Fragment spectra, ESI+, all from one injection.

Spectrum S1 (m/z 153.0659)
92.0494;1 [C6H6N+ (CH3NO2 lost)]
110.0350;4
110.0600;2 [C6H8NO+ (HNCO lost)]
111.0442;1 [C6H7O2+ (CH2N2 lost)]
122.0236;1 [C6H4NO2+ (CH5N lost)]
125.0597;1
126.0551;3 [C6H8NO2+ (HCN lost)]
128.0453;1
130.9820;1
135.0552;2 [C7H7N2O+ (H2O lost)]
135.0916;1
136.0393;1 [C7H6NO2+ (NH3 lost)]
136.0760;1
153.0660;100 [C7H9N2O2+ (precursor)]
Call: Composition C7H9N2O2+; not identified further. (p = 1.00). tR 24 s.

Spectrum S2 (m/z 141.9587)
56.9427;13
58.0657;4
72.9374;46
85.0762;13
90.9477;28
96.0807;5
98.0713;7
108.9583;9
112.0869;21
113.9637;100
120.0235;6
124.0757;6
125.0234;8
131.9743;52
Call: Reads as inorganic or metal-containing ion. (p = 0.80). tR 26 s.

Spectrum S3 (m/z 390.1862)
70.0653;9 [C4H8N+]
84.0445;40 [C4H6NO+]
86.0965;99 [C5H12N+]
102.0550;45 [C4H8NO2+]
129.0659;33 [C5H9N2O2+]
130.0499;31 [C5H8NO3+]
148.0605;100 [C5H10NO4+]
149.0233;26 [C8H5O3+]
170.1177;10 [C9H16NO2+]
197.1285;73 [C10H17N2O2+]
215.1392;74 [C10H19N2O3+]
225.1234;18 [C11H17N2O3+]
243.1341;12 [C11H19N2O4+]
292.1261;9
Call: [M+H]+ of C16H27N3O8; a weak lead is Glu-Leu-Glu, CC(C)CC(NC(=O)C(N)CCC(=O)O)C(=O)NC(CCC(=O)O)C(=O)O or something close to it. Likely class: Polypeptides. (p = 0.62). tR 28 s.
Candidates for C16H27N3O8 [M+H]+, with the chance of each: Glu-Leu-Glu, CC(C)CC(NC(=O)C(N)CCC(=O)O)C(=O)NC(CCC(=O)O)C(=O)O, p=0.62; Glu-Ile-Glu, CCC(C)C(NC(=O)C(N)CCC(=O)O)C(=O)NC(CCC(=O)O)C(=O)O, p=0.04; not listed, p=0.34

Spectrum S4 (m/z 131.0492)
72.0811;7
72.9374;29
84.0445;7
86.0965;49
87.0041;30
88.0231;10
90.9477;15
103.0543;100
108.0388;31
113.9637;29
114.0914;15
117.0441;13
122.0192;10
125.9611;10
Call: Losses from the precursor: CO to 103.0543. Small ions: 117.0441 C7H5N2+, 103.0543 C8H7+. No formula scored well. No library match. tR 29 s.

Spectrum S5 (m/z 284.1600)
70.0655;100 [C4H8N+]
84.0809;3
116.0707;21 [C5H10NO2+]
129.1023;5 [C6H13N2O+]
136.0759;3
141.1022;78 [C7H13N2O+]
142.0865;4 [C7H12NO2+]
152.0567;9
153.0409;10
169.0973;60 [C8H13N2O2+]
170.1008;3
213.1236;49 [C10H17N2O3+ (C3H5NO lost)]
214.1264;4
284.1594;9 [C13H22N3O4+ (precursor)]
Call: Likely Ala-Pro-Pro, CC(N)C(=O)N1CCCC1C(=O)N1CCCC1C(=O)O or a close isomer (C13H21N3O4, [M+H]+). (p = 0.77). tR 24 s.
Candidates for C13H21N3O4 [M+H]+, with the chance of each: Ala-Pro-Pro, CC(N)C(=O)N1CCCC1C(=O)N1CCCC1C(=O)O, p=0.77; not listed, p=0.23

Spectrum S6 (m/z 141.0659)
81.0449;22 [C4H5N2+ (C2H4O2 lost)]
95.0604;13 [C5H7N2+ (CH2O2 lost)]
123.0553;100 [C6H7N2O+ (H2O lost)]
123.0915;12
124.0589;4
141.0658;28 [C6H9N2O2+ (precursor)]
Call: Tentatively imidazole propionate, O=C(O)CCc1c[nH]cn1 (C6H8N2O2, [M+H]+). Likely class: Azoles. (p = 0.52). tR 17 s.
Candidates for C6H8N2O2 [M+H]+, with the chance of each: imidazole propionate, O=C(O)CCc1c[nH]cn1, p=0.52; 2-(1,2-dihydropyrazin-2-yl)acetic acid, O=C(O)CC1C=NC=CN1, p=0.05; not listed, p=0.43

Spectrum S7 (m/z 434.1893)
70.0655;7 [C4H8N+]
72.0811;15 [C4H10N+]
112.0392;5 [C5H6NO2+]
127.0867;15 [C6H11N2O+]
169.0973;36 [C8H13N2O2+]
201.0692;19
235.0581;4
240.1709;4 [C12H22N3O2+]
272.1422;4 [C12H22N3O2S+]
306.1285;5 [C15H20N3O2S+]
323.1567;11 [C12H27N4O2S2+]
374.1671;4 [C15H28N5O2S2+ (C2H4O2 lost)]
416.1792;8 [C17H30N5O3S2+ (H2O lost)]
434.1893;100 [C17H32N5O4S2+ (precursor)]
Call: Likely formula C17H31N5O4S2 ([M+H]+, ion C17H32N5O4S2+). Likely class: Carboxylic acids and derivatives. (p = 0.87). tR 25 s.

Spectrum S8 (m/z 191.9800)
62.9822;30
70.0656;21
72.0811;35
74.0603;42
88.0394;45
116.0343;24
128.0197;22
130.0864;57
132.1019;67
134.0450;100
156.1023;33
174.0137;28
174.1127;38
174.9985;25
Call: No formula scored well. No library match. tR 18 s.

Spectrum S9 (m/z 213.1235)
70.0654;100 [C4H8N+]
116.0706;28 [C5H10NO2+ (C5H7NO lost)]
213.1234;36 [C10H17N2O3+ (precursor)]
Call: Likely Pro-Pro, O=C(O)C1CCCN1C(=O)C1CCCN1 or a close isomer (C10H16N2O3, [M+H]+). Likely class: Carboxylic acids and derivatives. (p = 0.74). tR 18 s.
Candidates for C10H16N2O3 [M+H]+, with the chance of each: Pro-Pro, O=C(O)C1CCCN1C(=O)C1CCCN1, p=0.74; not listed, p=0.26

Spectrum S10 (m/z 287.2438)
100.0757;100 [C5H10NO+ from *CCCNC(C)=O]
101.0789;2
116.0705;5 [C5H10NO2+]
171.1492;92 [C9H19N2O+ from *CCCCNCCCNC(C)=O]
172.1530;4
269.2334;4
287.2436;20 [C14H31N4O2+ (precursor)]
Call: Likely N1,N12-Diacetylspermine, CC(=O)NCCCNCCCCNCCCNC(C)=O (C14H30N4O2, [M+H]+). Likely class: Carboximidic acids and derivatives. (p = 0.73). tR 18 s.
Candidates for C14H30N4O2 [M+H]+, with the chance of each: N1,N12-Diacetylspermine, CC(=O)NCCCNCCCCNCCCNC(C)=O, p=0.73; not listed, p=0.27

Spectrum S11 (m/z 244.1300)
70.0655;45 [C4H8N+]
83.0604;12 [C4H7N2+]
84.0445;46 [C4H6NO+]
84.0809;86 [C5H10N+]
100.0757;13 [C5H10NO+]
101.1074;11 [C5H13N2+]
114.0914;41 [C6H12NO+]
116.0706;100 [C5H10NO2+]
129.1021;14 [C6H13N2O+]
134.0446;11 [C4H8NO4+]
181.0976;14 [C9H13N2O2+ (CH5NO2 lost)]
209.0932;13 [C10H13N2O3+ (H2O + NH3 lost)]
226.1208;36
227.1031;67 [C10H15N2O4+ (NH3 lost)]
Call: [M+H]+ of C10H17N3O4; a weak lead is glutaminylproline, NC(=O)CCC(N)C(=O)N1CCCC1C(=O)O or something close to it. Likely class: Carboxylic acids and derivatives. (p = 0.54). tR 22 s.
Candidates for C10H17N3O4 [M+H]+, with the chance of each: glutaminylproline, NC(=O)CCC(N)C(=O)N1CCCC1C(=O)O, p=0.54; not listed, p=0.46

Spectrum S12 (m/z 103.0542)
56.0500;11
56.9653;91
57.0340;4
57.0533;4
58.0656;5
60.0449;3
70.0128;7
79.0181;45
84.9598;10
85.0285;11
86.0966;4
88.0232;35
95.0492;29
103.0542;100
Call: Ion formula probably C8H7+. This ion alone may not settle the call. Some main peaks are unassigned, so the spectrum may be mixed. tR 29 s.

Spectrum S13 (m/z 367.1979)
70.0654;79 [C4H8N+]
98.0600;4 [C5H8NO+]
116.0706;9 [C5H10NO2+]
126.0550;5 [C6H8NO2+]
127.0866;100 [C6H11N2O+]
128.0902;3
155.0816;80 [C7H11N2O2+]
173.0921;8 [C7H13N2O3+]
195.1129;4 [C10H15N2O2+]
213.1235;54 [C10H17N2O3+]
214.1268;3
252.1342;17 [C12H18N3O3+]
270.1447;7 [C12H20N3O4+ (C5H7NO lost)]
367.1981;10 [C17H27N4O5+ (precursor)]
Call: [M+H]+ of C17H26N4O5; a weak lead is NCC(=O)N1CCCC1C(=O)N1CCCC1C(=O)N1CCCC1C(=O)O or something close to it. Likely class: Polypeptides. (p = 0.65). tR 23 s.
Candidates for C17H26N4O5 [M+H]+, with the chance of each: NCC(=O)N1CCCC1C(=O)N1CCCC1C(=O)N1CCCC1C(=O)O, p=0.65; not listed, p=0.35

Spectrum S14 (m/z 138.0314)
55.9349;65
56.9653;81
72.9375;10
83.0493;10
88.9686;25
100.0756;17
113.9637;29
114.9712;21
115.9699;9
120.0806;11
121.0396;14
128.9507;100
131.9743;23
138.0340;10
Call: No formula scored well. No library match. tR 30 s.

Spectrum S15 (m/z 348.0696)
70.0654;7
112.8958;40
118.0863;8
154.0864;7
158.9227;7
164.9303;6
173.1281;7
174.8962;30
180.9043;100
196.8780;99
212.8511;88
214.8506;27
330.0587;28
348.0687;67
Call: Reads as inorganic or metal-containing ion. (p = 0.80). tR 17 s.

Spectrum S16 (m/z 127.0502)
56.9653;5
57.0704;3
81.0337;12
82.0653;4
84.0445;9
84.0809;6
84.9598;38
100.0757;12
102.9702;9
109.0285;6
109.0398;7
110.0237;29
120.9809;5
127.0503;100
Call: Composition C5H7N2O2+; not identified further. tR 24 s.

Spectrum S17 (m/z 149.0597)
79.0544;39 [C6H7+ (C3H2O2 lost)]
84.0445;24
93.0700;10 [C7H9+ (C2O2 lost)]
102.0551;7
103.0543;100 [C8H7+ (CH2O2 lost)]
105.0336;16 [C7H5O+ (C2H4O lost)]
107.0492;49 [C7H7O+ (C2H2O lost)]
121.0649;7 [C8H9O+ (CO lost)]
122.0192;13
125.9609;9
130.0499;7
131.0490;10 [C9H7O+ (H2O lost)]
137.0598;21
149.0599;25 [C9H9O2+ (precursor)]
Call: Likely formula C9H8O2 ([M+H]+, ion C9H9O2+). (p = 0.71). tR 28 s.

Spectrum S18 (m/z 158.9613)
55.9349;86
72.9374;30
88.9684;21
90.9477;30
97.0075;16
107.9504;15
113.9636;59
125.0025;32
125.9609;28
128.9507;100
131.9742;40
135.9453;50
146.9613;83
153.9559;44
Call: Reads as inorganic or metal-containing ion. (p = 0.80). tR 33 s.

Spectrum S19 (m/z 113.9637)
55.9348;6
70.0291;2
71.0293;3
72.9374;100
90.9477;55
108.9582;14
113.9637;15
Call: Reads as iron adduct ion (FeC2H4NO+). (p = 0.97). tR 33 s.

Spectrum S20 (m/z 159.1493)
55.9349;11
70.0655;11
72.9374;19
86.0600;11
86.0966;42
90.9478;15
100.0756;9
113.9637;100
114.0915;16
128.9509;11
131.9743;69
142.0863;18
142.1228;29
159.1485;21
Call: Likely C3:0 Cadaverine, CCC(=O)NCCCCCN (C8H18N2O, [M+H]+). Some main peaks are unassigned, so the spectrum may be mixed. tR 22 s.

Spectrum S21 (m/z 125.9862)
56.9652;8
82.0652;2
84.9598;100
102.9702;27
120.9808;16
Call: Reads as calcium adduct ion (CaC3H4NO2+). (p = 0.65). tR 33 s.

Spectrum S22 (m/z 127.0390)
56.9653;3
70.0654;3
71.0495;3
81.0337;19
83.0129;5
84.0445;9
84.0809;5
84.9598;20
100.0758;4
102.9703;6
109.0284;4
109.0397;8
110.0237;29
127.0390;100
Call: Losses from the precursor: H2O to 109.0284, CH2O2 to 81.0337. Small ions: 83.0129 C4H3O2+, 81.0337 C5H5O+, 71.0495 C4H7O+. No formula scored well. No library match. tR 23 s.

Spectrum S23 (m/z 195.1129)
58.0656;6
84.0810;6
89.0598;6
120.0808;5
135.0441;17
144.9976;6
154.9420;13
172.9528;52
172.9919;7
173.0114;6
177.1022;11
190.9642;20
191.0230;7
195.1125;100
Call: Likely formula C10H14N2O2 ([M+H]+, ion C10H15N2O2+). tR 25 s.

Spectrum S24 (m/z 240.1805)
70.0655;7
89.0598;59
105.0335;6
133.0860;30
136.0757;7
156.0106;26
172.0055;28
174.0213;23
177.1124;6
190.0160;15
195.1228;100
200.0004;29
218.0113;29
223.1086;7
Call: Composition C10H26NO5+; not identified further. This scan alone may not settle the call. tR 30 s.

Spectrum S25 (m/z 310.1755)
70.0654;78 [C4H8N+]
98.0601;20 [C5H8NO+]
116.0706;23 [C5H10NO2+]
126.0550;25 [C6H8NO2+]
136.0757;4
167.1179;6 [C9H15N2O+]
195.1128;15 [C10H15N2O2+]
213.1235;100 [C10H17N2O3+ (C5H7NO lost)]
214.1268;6
310.1755;38 [C15H24N3O4+ (precursor)]
Call: Likely Pro-Pro-Pro, O=C(O)C1CCCN1C(=O)C1CCCN1C(=O)C1CCCN1 or a close isomer (C15H23N3O4, [M+H]+). Likely class: Polypeptides. (p = 0.79). tR 23 s.
Candidates for C15H23N3O4 [M+H]+, with the chance of each: Pro-Pro-Pro, O=C(O)C1CCCN1C(=O)C1CCCN1C(=O)C1CCCN1, p=0.79; not listed, p=0.21

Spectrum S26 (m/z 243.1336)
70.0654;20 [C4H8N+]
83.0606;26 [C4H7N2+]
84.0446;76 [C4H6NO+]
84.0811;23 [C5H10N+]
84.9597;25
86.0965;100 [C5H12N+]
125.0232;20 [C6H5O3+]
129.0658;24 [C5H9N2O2+]
132.1020;45 [C6H14NO2+]
137.0598;21 [C8H9O2+]
153.0547;25 [C8H9O3+ (C3H10N2O lost)]
197.1286;66 [C10H17N2O2+ (CH2O2 lost)]
202.0389;59
210.0734;37
Call: Likely formula C11H18N2O4 ([M+H]+, ion C11H19N2O4+). Likely class: Carboxylic acids and derivatives. (p = 0.81). tR 32 s.
Candidates for C11H18N2O4 [M+H]+, with the chance of each: Pyroglutamylleucine, CC(C)CC(NC(=O)C1CCC(=O)N1)C(=O)O, p=0.14; PyroglutamylIsoleucine, CCC(C)C(NC(=O)C1CCC(=O)N1)C(=O)O, p=0.08; 2-[(5-oxopyrrolidine-2-carbonyl)amino]hexanoic acid, CCCCC(NC(=O)C1CCC(=O)N1)C(=O)O, p=0.03; not listed, p=0.75

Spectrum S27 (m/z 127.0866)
70.0655;23 [C4H8N+ (C2H3NO lost)]
81.0337;12 [C5H5O+ (CH6N2 lost)]
82.0653;8 [C5H8N+ (CH3NO lost)]
84.0444;7 [C4H6NO+ (C2H5N lost)]
84.0809;45 [C5H10N+ (HNCO lost)]
84.9599;14
100.0244;9
100.0758;11 [C5H10NO+ (HCN lost)]
102.9703;5
105.0035;6
108.0444;22
109.0285;10
109.0761;100 [C6H9N2+ (H2O lost)]
127.0867;79 [C6H11N2O+ (precursor)]
Call: Likely formula C6H10N2O ([M+H]+, ion C6H11N2O+). (p = 0.88). tR 19 s.

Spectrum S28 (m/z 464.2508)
70.0655;75 [C4H8N+]
98.0601;49 [C5H8NO+]
126.0551;62 [C6H8NO2+]
155.0820;2
167.1180;14 [C9H15N2O+]
173.0922;98 [C7H13N2O3+]
174.0960;4
195.1129;34 [C10H15N2O2+]
270.1447;100 [C12H20N3O4+]
271.1486;6
367.1980;37 [C17H27N4O5+ (C5H7NO lost)]
368.2012;5
464.2507;44 [C22H34N5O6+ (precursor)]
Call: [M+H]+ of C22H33N5O6; a weak lead is O=C(O)CNC(=O)C1CCCN1C(=O)C1CCCN1C(=O)C1CCCN1C(=O)C1CCCN1 or something close to it. Likely class: Polypeptides. (p = 0.67). tR 25 s.
Candidates for C22H33N5O6 [M+H]+, with the chance of each: O=C(O)CNC(=O)C1CCCN1C(=O)C1CCCN1C(=O)C1CCCN1C(=O)C1CCCN1, p=0.67; not listed, p=0.33

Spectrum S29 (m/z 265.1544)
100.0757;24 [C5H10NO+]
120.0808;100 [C8H10N+]
121.0842;4
131.0490;3
149.0597;3
166.0864;67 [C9H12NO2+ (C5H9NO lost)]
167.0900;3
176.0159;2
Call: [M+H]+ of C14H20N2O3; a weak lead is 2-(5-aminopentanoylamino)-3-phenylpropanoic acid, NCCCCC(=O)NC(Cc1ccccc1)C(=O)O or something close to it. Likely class: Carboxylic acids and derivatives. (p = 0.52). tR 29 s.
Candidates for C14H20N2O3 [M+H]+, with the chance of each: 2-(5-aminopentanoylamino)-3-phenylpropanoic acid, NCCCCC(=O)NC(Cc1ccccc1)C(=O)O, p=0.24; 2-(4-aminopentanoylamino)-3-phenylpropanoic acid, CC(N)CCC(=O)NC(Cc1ccccc1)C(=O)O, p=0.11; 2-[(4-amino-2-methylbutanoyl)amino]-3-phenylpropanoic acid, CC(CCN)C(=O)NC(Cc1ccccc1)C(=O)O, p=0.04; not listed, p=0.61

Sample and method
Species: Homo sapiens
Mass spectrometer: Q Exactive
Preparation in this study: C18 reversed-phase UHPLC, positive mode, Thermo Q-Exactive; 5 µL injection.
Sample: method: C18 reversed-phase, positive mode, Q Exactive; time: waking
Data set: SEED - - part 1 Jan 2018
MassIVE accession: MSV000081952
